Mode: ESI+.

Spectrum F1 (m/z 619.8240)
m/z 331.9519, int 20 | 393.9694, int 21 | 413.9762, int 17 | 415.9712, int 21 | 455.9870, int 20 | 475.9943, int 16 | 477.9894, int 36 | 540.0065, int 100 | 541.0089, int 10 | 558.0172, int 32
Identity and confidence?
Likely inorganic or metal-containing ion. It comes off at 4.1 min.

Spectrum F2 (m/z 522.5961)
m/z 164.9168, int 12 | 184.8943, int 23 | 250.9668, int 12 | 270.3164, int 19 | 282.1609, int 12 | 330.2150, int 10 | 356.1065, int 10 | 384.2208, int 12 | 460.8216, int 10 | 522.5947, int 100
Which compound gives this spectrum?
Ion formula probably C36H76N+. It comes off at 8.8 min.

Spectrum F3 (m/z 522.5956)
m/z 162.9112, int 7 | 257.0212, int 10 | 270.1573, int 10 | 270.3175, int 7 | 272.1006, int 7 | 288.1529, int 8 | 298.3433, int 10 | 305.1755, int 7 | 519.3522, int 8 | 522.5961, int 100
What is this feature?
Ion formula probably C36H76N+. It comes off at 10.4 min.

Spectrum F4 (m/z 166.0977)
m/z 84.9568, int 8 | 93.0590, int 10 | 107.0579, int 5 | 108.0785, int 7 | 124.0860, int 100 = C6H10N3+ loss of C2H2O | 125.0947, int 11 | 137.1041, int 8 | 147.0863, int 9
Which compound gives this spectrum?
C8H12N3O+; most likely C8H11N3O as [M+H]+. No structure assigned. It comes off at 10.7 min.
Ranked candidates for C8H11N3O [M+H]+: CC(=O)Nc1nc(N)ccc1C (in silico) (0.09); CC(=O)Nc1cc(C)cc(N)n1 (in silico) (0.03); CC(=O)Nc1ccc(C)c(N)n1 (in silico) (0.03); other (0.85)

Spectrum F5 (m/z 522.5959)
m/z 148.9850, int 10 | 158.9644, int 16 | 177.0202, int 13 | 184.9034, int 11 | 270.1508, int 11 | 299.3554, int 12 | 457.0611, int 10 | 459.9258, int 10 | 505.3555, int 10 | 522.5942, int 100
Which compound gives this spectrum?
Ion formula probably C36H76N+. It comes off at 10.9 min.

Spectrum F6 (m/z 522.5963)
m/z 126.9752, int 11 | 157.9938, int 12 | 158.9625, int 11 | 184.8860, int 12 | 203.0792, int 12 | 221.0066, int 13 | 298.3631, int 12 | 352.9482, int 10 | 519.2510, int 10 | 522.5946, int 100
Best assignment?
Ion formula probably C36H76N+. It comes off at 11.6 min.

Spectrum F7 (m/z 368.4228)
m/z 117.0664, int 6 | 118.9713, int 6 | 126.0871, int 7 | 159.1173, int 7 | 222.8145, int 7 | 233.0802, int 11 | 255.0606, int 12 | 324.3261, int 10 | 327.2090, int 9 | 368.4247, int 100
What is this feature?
Ion formula probably C25H54N+. This scan alone may not settle the call. It comes off at 12.7 min.

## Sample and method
Mass spectrometer: maXis
Sample metadata: method: C18 reverse phase, positive ESI LC-MS/MS; run type: blank
